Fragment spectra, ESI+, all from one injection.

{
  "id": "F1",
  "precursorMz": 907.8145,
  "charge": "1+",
  "ms2": [[80.0491, 10, "C5H6N+"], [81.0695, 13, "C6H9+"], [83.0851, 10, "C6H11+"], [95.0852, 20, "C7H11+"], [97.1007, 13, "C7H13+"], [109.1007, 13, "C8H13+"], [121.1006, 10, "C9H13+"], [123.1159, 9, "C9H15+"], [245.2246, 10, "C18H29+"], [263.2350, 9, "C18H31O+"], [265.2510, 7, "C18H33O+"], [493.3860, 7], [589.5145, 16], [590.5197, 24], [591.5312, 45], [592.5347, 100], [601.5150, 15, "C34H69N2O6+"], [602.5185, 29], [607.5251, 13], [608.5302, 25], [619.5254, 21], [620.5290, 40]]
}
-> Ion formula probably C55H107N2O7+. This ion alone may not settle the call. Estimated probability 0.88. RT 866 s. Energy setting: 27.

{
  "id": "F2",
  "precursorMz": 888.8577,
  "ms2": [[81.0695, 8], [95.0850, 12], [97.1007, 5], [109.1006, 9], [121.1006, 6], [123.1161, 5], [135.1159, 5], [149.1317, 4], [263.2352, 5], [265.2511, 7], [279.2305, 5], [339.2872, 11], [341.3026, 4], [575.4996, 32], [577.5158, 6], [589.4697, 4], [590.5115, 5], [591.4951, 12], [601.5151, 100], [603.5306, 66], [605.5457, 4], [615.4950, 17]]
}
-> By mass alone: 121.1006 C9H13+, 109.1006 C8H13+, 95.0850 C7H11+, 81.0695 C6H9+. No formula scored well. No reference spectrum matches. The spectrum may be mixed. RT 866 s. Energy setting: 27.

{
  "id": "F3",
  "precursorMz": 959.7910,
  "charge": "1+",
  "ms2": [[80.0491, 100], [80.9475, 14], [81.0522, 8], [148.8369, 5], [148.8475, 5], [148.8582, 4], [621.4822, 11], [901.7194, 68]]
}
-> Ion formula probably C62H104NO6+. The selected precursor is its M+1 isotope peak. Estimated probability 0.55. RT 866 s. Energy setting: 27.

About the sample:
Source: Helicoverpa armigera
MS platform: Thermo Fusion Tribrid Orbitrap
This injection: medium: artificial diet; time: early response (0.5-6 h); method: positive mode; material: whole larvae; treatment: artificial diet (control); chromatography: Reversed phase; ACQUITY UPLC HSS T3 (100 x 2.1mm,1.8um)
Data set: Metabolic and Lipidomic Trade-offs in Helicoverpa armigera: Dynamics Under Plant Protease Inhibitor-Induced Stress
